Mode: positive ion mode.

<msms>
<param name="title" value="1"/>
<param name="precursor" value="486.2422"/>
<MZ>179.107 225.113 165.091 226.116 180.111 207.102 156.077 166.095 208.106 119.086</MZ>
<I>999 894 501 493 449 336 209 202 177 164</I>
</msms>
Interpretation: Small ions: 156.077 C6H10N3O2+, 119.086 C9H11+. tR 11.4 min.

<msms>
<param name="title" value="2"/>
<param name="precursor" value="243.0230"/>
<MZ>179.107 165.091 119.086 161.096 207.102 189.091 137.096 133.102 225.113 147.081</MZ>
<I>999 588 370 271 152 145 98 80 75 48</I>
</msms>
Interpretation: Unassigned. tR 11.4 min.

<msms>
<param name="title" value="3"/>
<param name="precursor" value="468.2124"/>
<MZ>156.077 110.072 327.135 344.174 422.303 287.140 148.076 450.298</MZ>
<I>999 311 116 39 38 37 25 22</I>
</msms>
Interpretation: Small ions: 156.077 C6H10N3O2+, 110.072 C5H8N3+. Often a marker: 110.072 (histidine immonium); isomers are possible. tR 11.4 min.

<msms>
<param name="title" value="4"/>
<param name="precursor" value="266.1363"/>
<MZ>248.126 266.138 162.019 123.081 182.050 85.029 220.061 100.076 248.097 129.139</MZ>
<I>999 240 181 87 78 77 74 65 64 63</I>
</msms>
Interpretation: Best ion formula, uncertain: C12H21NNaO4+. This ion alone may not settle the call. Confidence 0.85. tR 11.4 min.
Peak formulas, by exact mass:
- 85.029 C4H5O2+ (C8H16NNaO2 lost)
- 100.076 C5H10NO+ (C7H11NaO3 lost)
- 123.081 C8H11O+ (C4H10NNaO3 lost)
- 248.126 C12H19NNaO3+ (H2O lost)
- 266.138 C12H21NNaO4+ (precursor)

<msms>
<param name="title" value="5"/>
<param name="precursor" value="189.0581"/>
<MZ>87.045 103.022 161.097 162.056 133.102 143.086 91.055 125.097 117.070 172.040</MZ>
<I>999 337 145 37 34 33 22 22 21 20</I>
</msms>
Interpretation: Small ions: 87.045 C4H7O2+. Tentative formulas, best first: C8H13O3S+ (score 0.46, explains 55%). tR 11.4 min.

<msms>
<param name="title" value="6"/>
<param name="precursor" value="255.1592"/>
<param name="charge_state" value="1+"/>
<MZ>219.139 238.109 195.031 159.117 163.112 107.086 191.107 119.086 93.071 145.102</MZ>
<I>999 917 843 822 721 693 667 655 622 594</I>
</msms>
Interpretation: Best ion formula, uncertain: C14H23O4+. Confidence 0.81. tR 11.4 min.
Peak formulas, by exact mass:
- 93.071 C7H9+ (C7H14O4 lost)
- 107.086 C8H11+ (C6H12O4 lost)
- 119.086 C9H11+ (C5H12O4 lost)
- 145.102 C11H13+ (C3H10O4 lost)
- 159.117 C12H15+ (C2H8O4 lost)
- 163.112 C11H15O+ (C3H8O3 lost)
- 191.107 C12H15O2+ (C2H8O2 lost)
- 219.139 C14H19O2+ (2 H2O lost)

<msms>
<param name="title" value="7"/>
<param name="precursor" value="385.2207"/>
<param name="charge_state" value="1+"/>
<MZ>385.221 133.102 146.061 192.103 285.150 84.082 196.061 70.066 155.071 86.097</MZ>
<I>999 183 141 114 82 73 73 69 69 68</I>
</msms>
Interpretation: Small ions: 133.102 C10H13+, 86.097 C5H12N+, 84.082 C5H10N+, 70.066 C4H8N+. Often a marker: 86.097 (leucine or isoleucine immonium), 84.082 (lysine or pipecolate immonium), 70.066 (proline immonium); isomers are possible. tR 11.4 min.

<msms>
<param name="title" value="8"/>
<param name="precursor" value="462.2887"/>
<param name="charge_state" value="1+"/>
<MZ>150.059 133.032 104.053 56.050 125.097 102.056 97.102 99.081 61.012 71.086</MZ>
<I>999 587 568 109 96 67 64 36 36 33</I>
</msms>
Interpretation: Best ion formula, uncertain: C23H44NO6S+. Confidence 0.72. tR 11.4 min.
Peak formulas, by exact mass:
- 56.050 C3H6N+
- 97.102 C7H13+
- 102.056 C4H8NO2+
- 104.053 C4H10NS+
- 125.097 C8H13O+
- 133.032 C5H9O2S+
- 150.059 C5H12NO2S+

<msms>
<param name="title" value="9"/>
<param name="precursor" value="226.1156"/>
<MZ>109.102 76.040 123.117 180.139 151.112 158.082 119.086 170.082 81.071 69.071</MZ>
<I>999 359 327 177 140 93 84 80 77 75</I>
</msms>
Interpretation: Small ions: 76.040 C2H6NO2+, 69.071 C5H9+. tR 11.4 min.

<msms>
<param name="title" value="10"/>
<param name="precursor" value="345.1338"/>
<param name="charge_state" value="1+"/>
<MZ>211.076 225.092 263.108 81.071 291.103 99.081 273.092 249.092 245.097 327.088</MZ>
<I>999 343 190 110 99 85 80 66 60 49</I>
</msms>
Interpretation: Ion C19H21O6+, likely [M+H]+ of C19H20O6; structure open. Confidence 0.80. tR 11.5 min.
Peak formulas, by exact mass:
- 81.071 C6H9+
- 99.081 C6H11O+
- 211.076 C14H11O2+ (C5H10O4 lost)
- 225.092 C15H13O2+ (C4H8O4 lost)
- 245.097 C18H13O+ (CH8O5 lost)
- 249.092 C17H13O2+ (C2H8O4 lost)
- 263.108 C18H15O2+ (CH6O4 lost)
- 273.092 C19H13O2+ (H8O4 lost)
- 291.103 C19H15O3+ (3 H2O lost)
Structure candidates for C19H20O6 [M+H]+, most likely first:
- carpinontriol B, O=C1CCc2ccc(O)c(c2)-c2cc(ccc2O)CC(O)C(O)C1O, p=0.09
- O=C1CC(O)Cc2ccc(O)c(c2)-c2cc(ccc2O)CC(O)C1O, p=0.05
- Carpinontriol A, O=C1CC(O)C(O)Cc2ccc(O)c(c2)-c2cc(ccc2O)CC1O, p=0.04
- not listed, p=0.82

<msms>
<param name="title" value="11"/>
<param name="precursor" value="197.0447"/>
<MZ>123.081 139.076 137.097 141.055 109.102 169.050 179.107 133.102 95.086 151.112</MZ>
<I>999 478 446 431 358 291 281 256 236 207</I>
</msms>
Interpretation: Best ion formula, uncertain: C9H9O5+. Much of the strong signal is not assigned to this ion. tR 11.5 min.

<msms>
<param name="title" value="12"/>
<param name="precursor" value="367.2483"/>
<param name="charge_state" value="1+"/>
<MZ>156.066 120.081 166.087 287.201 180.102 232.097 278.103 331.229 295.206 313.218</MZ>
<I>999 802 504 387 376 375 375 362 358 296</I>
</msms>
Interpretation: Precursor loses 2 H2O to 331.229, 3 H2O to 313.218. Small ions: 120.081 C8H10N+. Often a marker: 120.081 (phenylalanine immonium); isomers are possible. tR 11.5 min.

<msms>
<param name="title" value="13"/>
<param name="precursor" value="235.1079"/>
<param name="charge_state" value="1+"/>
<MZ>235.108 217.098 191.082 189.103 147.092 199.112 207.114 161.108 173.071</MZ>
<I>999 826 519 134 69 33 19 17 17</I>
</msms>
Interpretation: Tentatively 4-(2-hydroxyethyl)-6,7-dimethyl-1H-quinoxaline-2,3-dione, Cc1cc2[nH]c(=O)c(=O)n(CCO)c2cc1C (C12H14N2O3, [M+H]+). Confidence 0.56. tR 11.5 min.
Peak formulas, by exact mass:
- 147.092 C9H11N2+ (C3H4O3 lost)
- 189.103 C11H13N2O+ (CH2O2 lost)
- 191.082 C10H11N2O2+ (C2H4O lost)
- 217.098 C12H13N2O2+ (H2O lost)
- 235.108 C12H15N2O3+ (precursor)
Structure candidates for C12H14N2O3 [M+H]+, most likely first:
- 4-(2-hydroxyethyl)-6,7-dimethyl-1H-quinoxaline-2,3-dione, Cc1cc2[nH]c(=O)c(=O)n(CCO)c2cc1C, p=0.56
- not listed, p=0.44

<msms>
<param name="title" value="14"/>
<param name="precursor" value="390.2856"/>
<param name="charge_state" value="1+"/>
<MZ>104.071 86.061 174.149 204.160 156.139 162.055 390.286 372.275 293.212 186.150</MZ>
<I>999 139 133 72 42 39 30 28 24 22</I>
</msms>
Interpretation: Best ion formula, uncertain: C20H40NO6+. This scan alone may not settle the call. Confidence 0.77. tR 11.5 min.
Peak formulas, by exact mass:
- 86.061 C4H8NO+
- 104.071 C4H10NO2+
- 156.139 C9H18NO+
- 174.149 C9H20NO2+
- 204.160 C10H22NO3+ (C10H18O3 lost)
- 390.286 C20H40NO6+ (precursor)

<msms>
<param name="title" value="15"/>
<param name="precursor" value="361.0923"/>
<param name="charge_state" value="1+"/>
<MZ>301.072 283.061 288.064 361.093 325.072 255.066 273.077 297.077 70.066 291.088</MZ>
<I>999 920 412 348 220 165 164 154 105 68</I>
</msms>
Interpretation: Precursor loses 2 H2O to 325.072, C2H4O2 to 301.072, CH2O2 + H2O to 297.077. Small ions: 70.066 C4H8N+. tR 11.5 min.

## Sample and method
Source: Mus musculus
Acquired on: Q-Exactive
Study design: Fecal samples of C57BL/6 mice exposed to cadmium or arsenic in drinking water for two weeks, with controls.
Method: nanoLC Q-Exactive positive DDA
Material: feces
Medium: drinking water
Time: 2 weeks exposure
Strain: C57BL/6
Dataset: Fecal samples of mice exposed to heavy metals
